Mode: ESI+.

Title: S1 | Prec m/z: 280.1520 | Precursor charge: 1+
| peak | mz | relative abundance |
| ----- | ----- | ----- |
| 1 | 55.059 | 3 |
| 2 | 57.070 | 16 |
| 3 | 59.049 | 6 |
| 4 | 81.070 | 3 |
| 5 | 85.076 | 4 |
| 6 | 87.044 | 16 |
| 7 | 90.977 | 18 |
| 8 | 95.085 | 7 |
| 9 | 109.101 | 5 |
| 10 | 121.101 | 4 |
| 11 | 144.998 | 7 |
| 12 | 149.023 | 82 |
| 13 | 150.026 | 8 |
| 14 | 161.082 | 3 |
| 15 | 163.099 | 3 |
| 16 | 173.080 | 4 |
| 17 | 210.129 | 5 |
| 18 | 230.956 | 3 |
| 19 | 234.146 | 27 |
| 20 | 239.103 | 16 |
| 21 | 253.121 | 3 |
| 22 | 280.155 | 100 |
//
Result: Neutral losses: CH2O2 to 234.146. Small ions: 121.101 C9H13+, 109.101 C8H13+, 95.085 C7H11+, 87.044 C4H7O2+, 85.076 C4H9N2+, 59.049 C3H7O+, 57.070 C4H9+. Retention 11.2 min.

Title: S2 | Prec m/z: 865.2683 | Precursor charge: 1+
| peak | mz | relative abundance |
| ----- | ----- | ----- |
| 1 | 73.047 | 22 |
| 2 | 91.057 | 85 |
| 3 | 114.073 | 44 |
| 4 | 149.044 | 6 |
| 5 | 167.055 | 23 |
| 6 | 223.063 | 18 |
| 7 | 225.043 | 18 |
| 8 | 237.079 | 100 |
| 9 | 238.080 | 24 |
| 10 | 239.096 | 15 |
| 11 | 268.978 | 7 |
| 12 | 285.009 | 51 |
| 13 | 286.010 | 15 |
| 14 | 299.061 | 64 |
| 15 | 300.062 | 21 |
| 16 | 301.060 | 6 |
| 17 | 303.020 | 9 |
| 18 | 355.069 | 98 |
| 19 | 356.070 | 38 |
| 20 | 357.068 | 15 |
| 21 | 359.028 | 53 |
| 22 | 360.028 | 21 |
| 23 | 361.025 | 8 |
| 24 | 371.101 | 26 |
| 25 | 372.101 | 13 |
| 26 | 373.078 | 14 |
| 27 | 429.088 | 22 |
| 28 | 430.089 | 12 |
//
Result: Likely siloxane background ion. Confidence 0.95. Retention 11.3 min.

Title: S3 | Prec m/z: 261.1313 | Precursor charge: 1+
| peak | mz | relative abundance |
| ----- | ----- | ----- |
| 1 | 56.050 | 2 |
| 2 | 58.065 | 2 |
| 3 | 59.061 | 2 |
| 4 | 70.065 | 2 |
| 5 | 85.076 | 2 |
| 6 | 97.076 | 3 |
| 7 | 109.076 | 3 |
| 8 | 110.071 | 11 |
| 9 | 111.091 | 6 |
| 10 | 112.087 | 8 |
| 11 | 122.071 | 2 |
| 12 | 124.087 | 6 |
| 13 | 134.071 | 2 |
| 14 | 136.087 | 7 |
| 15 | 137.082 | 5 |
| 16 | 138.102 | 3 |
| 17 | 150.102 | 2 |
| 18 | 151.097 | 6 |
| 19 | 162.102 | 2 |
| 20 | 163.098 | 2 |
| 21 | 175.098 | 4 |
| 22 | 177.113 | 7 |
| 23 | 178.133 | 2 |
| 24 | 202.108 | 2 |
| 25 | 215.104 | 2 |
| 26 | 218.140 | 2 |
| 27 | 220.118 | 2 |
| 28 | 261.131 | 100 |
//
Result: Small ions: 163.098 C8H11N4+, 162.102 C9H12N3+, 151.097 C7H11N4+, 150.102 C8H12N3+, 138.102 C7H12N3+, 137.082 C6H9N4+, 136.087 C7H10N3+, 134.071 C7H8N3+, 124.087 C6H10N3+, 122.071 C6H8N3+, 112.087 C5H10N3+, 111.091 C6H11N2+, 110.071 C5H8N3+, 109.076 C6H9N2+, 97.076 C5H9N2+, 85.076 C4H9N2+, 70.065 C4H8N+, 59.061 C2H7N2+, 58.065 C3H8N+, 56.050 C3H6N+. Commonly read as 110.071 (histidine immonium), 70.065 (proline immonium), though other structures fit. Retention 10.7 min.

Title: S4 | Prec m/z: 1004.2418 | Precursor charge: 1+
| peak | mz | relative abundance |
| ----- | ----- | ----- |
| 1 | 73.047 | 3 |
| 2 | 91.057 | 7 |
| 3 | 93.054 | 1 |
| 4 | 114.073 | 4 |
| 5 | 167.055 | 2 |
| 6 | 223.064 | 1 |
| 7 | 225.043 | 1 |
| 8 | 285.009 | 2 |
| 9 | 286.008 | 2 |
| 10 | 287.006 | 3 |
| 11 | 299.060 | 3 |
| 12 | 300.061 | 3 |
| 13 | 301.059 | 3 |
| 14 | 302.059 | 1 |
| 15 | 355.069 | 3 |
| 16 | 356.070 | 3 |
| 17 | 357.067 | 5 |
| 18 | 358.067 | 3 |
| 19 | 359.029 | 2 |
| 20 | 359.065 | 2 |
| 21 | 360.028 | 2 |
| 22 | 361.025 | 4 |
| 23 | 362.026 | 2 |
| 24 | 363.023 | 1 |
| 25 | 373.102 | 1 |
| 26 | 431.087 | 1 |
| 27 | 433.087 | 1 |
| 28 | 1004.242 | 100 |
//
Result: Small ions: 93.054 C3H9O3+. Retention 11.4 min.

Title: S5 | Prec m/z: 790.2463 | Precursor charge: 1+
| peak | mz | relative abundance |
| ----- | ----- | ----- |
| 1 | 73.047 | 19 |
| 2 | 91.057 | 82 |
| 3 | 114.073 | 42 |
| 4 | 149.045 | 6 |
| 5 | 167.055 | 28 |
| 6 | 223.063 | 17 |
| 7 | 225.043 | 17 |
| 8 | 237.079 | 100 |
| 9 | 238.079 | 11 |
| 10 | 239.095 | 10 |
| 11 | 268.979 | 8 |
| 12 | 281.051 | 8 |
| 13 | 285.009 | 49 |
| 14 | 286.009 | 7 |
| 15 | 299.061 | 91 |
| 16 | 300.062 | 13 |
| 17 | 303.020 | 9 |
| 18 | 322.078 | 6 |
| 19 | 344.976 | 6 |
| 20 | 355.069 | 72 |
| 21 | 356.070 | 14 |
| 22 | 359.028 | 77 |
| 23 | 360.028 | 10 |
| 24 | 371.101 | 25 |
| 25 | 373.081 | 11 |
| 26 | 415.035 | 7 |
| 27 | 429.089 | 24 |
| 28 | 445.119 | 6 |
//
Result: Likely siloxane background ion. Confidence 0.95. Retention 10.7 min.

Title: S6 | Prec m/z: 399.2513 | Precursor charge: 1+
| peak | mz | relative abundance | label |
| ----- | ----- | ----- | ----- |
| 1 | 55.054 | 16 | C4H7+ |
| 2 | 57.070 | 32 | C4H9+ (*CCCC) |
| 3 | 57.946 | 3 |  |
| 4 | 73.028 | 18 | C3H5O2+ |
| 5 | 83.085 | 20 | C6H11+ |
| 6 | 89.059 | 5 | C4H9O2+ |
| 7 | 98.984 | 5 | H4O4P+ |
| 8 | 101.096 | 22 | C6H13O+ (*CCOCCCC) |
| 9 | 111.044 | 6 | C6H7O2+ |
| 10 | 133.085 | 5 | C6H13O3+ |
| 11 | 142.123 | 3 |  |
| 12 | 143.011 | 4 | C2H8O5P+ |
| 13 | 189.773 | 4 |  |
| 14 | 199.073 | 51 | C6H16O5P+ |
| 15 | 221.023 | 4 |  |
| 16 | 299.161 | 12 | C12H28O6P+ (*OP(=O)(OCCOCCCC)OCCOCCCC) |
| 17 | 308.805 | 3 |  |
| 18 | 309.277 | 4 |  |
| 19 | 311.294 | 7 |  |
| 20 | 372.206 | 100 |  |
| 21 | 392.825 | 4 |  |
//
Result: Tri(butoxyethyl)phosphate, CCCCOCCOP(=O)(OCCOCCCC)OCCOCCCC; C18H39O7P, [M+H]+. No standard was run. Confidence 0.93. Retention 11.6 min.
Ranked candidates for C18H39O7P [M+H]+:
  Tri(butoxyethyl)phosphate, CCCCOCCOP(=O)(OCCOCCCC)OCCOCCCC: 0.93
  something else: 0.07

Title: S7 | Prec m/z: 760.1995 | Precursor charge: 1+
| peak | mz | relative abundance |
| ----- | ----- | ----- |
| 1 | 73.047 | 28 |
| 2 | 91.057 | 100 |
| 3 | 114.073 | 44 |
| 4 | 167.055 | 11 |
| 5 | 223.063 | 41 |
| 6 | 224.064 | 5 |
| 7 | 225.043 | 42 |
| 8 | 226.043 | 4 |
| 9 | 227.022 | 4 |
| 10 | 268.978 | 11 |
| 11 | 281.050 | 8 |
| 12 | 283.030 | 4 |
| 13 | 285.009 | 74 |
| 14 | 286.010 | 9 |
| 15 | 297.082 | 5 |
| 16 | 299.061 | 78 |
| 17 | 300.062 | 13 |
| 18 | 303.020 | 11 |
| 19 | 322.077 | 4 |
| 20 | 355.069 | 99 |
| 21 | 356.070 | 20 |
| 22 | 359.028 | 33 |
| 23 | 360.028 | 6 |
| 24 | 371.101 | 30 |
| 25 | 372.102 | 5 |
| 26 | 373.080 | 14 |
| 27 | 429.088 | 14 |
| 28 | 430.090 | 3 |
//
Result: Likely siloxane background ion. Confidence 0.95. Retention 10.7 min.

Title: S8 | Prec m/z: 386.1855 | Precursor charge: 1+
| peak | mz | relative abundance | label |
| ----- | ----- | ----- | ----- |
| 1 | 69.965 | 10 |  |
| 2 | 358.191 | 100 | C23H24N3O+ loss of CO |
| 3 | 359.195 | 17 |  |
| 4 | 386.184 | 6 | precursor |
//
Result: Best ion formula, uncertain: C24H24N3O2+. This scan alone may not settle the call. Confidence 0.72. Retention 11.6 min.

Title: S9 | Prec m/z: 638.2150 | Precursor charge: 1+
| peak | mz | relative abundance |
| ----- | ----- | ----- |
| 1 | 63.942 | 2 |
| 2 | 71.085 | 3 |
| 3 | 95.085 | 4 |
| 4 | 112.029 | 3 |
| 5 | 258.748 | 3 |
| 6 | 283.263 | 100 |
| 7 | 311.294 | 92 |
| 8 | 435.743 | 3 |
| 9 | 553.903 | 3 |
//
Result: Ranked ion formulas (unconfirmed): C22H40NO20+ (74% of fragment height). Retention 11.0 min.

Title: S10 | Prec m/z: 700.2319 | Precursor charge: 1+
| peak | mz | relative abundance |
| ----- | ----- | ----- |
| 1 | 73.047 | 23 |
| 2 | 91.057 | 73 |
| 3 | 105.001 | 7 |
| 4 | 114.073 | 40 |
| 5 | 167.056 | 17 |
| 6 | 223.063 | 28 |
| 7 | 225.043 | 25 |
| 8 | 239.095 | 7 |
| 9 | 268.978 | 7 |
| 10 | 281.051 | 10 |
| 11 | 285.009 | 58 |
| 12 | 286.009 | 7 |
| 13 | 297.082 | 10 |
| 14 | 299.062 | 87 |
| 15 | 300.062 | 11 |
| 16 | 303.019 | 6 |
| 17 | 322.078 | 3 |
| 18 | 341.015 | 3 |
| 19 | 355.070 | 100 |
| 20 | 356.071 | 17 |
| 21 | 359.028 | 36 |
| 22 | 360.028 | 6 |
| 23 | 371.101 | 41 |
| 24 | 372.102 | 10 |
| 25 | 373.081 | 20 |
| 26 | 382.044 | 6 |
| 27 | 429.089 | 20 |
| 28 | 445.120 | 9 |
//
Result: Likely siloxane background ion. Confidence 0.95. Retention 10.7 min.

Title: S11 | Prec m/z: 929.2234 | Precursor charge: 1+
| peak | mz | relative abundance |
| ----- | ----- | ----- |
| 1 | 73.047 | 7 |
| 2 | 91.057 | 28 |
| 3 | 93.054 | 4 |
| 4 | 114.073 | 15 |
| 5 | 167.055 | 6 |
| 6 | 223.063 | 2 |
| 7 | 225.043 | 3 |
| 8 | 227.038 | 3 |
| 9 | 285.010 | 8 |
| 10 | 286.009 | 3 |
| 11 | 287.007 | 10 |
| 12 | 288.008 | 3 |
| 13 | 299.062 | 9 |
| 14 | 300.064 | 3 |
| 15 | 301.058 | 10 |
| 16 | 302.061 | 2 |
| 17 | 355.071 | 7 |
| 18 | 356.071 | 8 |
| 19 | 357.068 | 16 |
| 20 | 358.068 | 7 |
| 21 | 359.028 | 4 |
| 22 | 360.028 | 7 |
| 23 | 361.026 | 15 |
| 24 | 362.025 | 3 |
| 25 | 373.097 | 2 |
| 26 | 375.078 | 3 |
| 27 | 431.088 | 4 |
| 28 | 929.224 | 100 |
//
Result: Small ions: 93.054 C3H9O3+. Retention 10.9 min.

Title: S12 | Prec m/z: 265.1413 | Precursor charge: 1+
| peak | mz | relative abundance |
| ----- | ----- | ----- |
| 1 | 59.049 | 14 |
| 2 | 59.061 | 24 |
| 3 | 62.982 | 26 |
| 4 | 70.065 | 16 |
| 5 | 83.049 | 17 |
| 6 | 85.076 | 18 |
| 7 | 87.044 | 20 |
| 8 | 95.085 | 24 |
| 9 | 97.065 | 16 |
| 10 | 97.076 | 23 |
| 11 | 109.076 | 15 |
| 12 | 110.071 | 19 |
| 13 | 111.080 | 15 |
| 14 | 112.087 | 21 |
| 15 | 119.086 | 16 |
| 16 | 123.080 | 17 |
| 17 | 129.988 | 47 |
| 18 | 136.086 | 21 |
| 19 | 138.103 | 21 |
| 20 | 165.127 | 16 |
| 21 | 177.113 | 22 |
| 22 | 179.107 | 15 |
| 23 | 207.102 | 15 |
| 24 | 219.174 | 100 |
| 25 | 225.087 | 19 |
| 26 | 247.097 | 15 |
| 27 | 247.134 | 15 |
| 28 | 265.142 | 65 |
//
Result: Small ions: 165.127 C11H17O+, 138.103 C7H12N3+, 136.086 C7H10N3+, 112.087 C5H10N3+, 110.071 C5H8N3+, 109.076 C6H9N2+, 97.076 C5H9N2+, 97.065 C6H9O+, 95.085 C7H11+, 87.044 C4H7O2+, 85.076 C4H9N2+, 83.049 C5H7O+, 70.065 C4H8N+, 59.061 C2H7N2+, 59.049 C3H7O+. Commonly read as 110.071 (histidine immonium), 70.065 (proline immonium), though other structures fit. Retention 10.8 min.

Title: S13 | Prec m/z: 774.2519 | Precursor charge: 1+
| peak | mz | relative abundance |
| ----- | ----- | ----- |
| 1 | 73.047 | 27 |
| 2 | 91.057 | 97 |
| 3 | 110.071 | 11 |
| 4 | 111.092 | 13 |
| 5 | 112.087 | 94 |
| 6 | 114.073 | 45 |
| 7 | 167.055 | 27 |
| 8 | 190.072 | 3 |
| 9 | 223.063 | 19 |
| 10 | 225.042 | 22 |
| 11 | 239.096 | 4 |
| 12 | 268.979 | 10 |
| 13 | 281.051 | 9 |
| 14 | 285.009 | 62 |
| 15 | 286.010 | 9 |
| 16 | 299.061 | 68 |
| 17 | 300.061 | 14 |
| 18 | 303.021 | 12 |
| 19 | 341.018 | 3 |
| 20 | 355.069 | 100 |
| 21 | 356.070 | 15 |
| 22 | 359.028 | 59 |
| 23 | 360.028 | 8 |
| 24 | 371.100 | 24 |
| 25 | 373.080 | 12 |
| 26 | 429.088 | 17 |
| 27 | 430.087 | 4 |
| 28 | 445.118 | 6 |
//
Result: Likely siloxane background ion. Confidence 0.95. Retention 11.3 min.

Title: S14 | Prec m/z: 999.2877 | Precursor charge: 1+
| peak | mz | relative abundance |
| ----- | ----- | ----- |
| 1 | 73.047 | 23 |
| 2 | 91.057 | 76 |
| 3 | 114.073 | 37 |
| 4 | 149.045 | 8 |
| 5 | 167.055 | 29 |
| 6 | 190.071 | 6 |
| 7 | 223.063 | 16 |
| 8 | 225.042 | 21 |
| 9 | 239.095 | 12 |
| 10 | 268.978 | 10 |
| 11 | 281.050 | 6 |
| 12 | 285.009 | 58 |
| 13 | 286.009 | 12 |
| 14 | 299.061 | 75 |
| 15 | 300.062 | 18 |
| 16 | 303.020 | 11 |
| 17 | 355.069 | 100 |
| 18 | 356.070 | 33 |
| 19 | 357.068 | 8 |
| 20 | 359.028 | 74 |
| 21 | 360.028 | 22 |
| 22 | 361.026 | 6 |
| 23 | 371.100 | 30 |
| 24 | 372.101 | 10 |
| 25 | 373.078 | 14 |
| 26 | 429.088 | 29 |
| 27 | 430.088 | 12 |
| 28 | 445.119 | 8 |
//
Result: Likely siloxane background ion. Confidence 0.95. Retention 11.5 min.

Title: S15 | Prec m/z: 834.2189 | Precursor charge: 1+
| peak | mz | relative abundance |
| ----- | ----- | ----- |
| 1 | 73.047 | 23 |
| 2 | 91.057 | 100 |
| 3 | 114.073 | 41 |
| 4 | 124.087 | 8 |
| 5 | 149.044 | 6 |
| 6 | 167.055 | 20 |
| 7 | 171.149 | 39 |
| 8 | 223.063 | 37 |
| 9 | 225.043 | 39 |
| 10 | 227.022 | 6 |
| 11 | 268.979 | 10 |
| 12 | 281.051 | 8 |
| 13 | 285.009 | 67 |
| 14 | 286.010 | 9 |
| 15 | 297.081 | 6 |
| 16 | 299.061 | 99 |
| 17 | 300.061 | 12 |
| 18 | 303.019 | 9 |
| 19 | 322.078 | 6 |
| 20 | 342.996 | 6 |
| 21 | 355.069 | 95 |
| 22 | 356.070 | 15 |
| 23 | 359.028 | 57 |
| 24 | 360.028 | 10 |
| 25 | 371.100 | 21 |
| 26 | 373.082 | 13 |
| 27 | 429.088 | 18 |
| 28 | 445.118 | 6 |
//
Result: Likely siloxane background ion. Confidence 0.95. Retention 11.2 min.

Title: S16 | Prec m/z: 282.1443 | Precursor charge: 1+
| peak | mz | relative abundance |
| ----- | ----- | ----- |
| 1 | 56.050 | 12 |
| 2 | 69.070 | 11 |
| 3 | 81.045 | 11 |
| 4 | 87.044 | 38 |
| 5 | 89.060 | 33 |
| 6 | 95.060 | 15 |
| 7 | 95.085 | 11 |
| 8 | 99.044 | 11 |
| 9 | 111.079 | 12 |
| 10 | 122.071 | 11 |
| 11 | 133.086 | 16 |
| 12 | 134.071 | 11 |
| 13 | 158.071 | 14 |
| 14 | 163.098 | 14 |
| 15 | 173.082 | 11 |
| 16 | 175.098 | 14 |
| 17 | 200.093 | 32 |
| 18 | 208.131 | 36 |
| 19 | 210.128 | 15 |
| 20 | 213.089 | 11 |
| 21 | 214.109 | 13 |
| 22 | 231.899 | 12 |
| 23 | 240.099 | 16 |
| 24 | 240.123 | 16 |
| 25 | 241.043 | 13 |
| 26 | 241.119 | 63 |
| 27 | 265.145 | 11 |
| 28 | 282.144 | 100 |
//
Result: Small ions: 173.082 C9H9N4+, 163.098 C8H11N4+, 134.071 C7H8N3+, 133.086 C6H13O3+, 122.071 C6H8N3+, 99.044 C5H7O2+, 95.085 C7H11+, 95.060 C5H7N2+, 89.060 C4H9O2+, 87.044 C4H7O2+, 81.045 C4H5N2+, 69.070 C5H9+, 56.050 C3H6N+. Commonly read as 133.086 (polyethylene glycol unit), 89.060 (polyethylene glycol unit), though other structures fit. Retention 11.8 min.

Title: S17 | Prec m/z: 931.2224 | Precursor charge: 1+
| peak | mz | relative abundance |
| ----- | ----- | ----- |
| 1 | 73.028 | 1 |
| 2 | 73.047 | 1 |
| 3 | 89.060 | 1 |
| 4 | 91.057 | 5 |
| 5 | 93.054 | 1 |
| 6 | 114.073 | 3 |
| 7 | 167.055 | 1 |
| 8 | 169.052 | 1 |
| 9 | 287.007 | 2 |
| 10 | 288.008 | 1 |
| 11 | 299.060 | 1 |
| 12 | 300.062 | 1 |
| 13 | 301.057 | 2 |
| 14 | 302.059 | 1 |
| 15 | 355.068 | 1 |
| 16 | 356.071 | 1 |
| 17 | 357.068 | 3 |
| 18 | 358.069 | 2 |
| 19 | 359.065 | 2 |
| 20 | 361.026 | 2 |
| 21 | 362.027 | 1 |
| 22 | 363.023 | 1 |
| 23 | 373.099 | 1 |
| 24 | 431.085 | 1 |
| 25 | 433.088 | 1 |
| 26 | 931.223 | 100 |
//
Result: Small ions: 89.060 C4H9O2+, 73.028 C3H5O2+. Commonly read as 89.060 (polyethylene glycol unit), though other structures fit. Retention 10.8 min.

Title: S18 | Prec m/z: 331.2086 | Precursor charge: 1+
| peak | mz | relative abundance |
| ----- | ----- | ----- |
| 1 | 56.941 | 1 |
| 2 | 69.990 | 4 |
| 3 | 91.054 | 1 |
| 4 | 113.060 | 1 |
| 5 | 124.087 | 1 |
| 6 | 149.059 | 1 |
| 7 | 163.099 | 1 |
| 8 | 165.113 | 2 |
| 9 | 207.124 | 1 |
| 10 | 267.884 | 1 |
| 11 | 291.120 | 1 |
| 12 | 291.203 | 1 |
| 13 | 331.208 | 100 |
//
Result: Small ions: 165.113 C8H13N4+, 124.087 C6H10N3+, 113.060 C6H9O2+, 91.054 C7H7+. Commonly read as 91.054 (benzyl or tropylium), though other structures fit. Retention 11.0 min.

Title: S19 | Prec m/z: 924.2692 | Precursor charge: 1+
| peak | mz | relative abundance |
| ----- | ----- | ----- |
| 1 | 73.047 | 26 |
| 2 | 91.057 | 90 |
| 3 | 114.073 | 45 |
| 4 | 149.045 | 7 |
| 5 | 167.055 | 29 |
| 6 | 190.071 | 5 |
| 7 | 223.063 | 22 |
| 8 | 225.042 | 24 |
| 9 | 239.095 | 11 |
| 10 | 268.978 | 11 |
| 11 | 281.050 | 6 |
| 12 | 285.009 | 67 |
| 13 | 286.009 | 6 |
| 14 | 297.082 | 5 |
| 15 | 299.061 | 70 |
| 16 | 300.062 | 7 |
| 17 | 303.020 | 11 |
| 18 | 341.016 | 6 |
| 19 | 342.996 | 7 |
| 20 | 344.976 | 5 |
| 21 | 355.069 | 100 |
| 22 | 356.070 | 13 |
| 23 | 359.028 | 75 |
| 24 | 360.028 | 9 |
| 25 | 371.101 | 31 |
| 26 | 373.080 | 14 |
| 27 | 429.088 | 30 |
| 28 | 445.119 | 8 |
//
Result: Likely siloxane background ion. Confidence 0.95. Retention 10.8 min.

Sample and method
MS platform: Q Exactive
Run type: blank
Method: C18 positive ESI Q Exactive Plus
Project: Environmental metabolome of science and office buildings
Tags: built environment
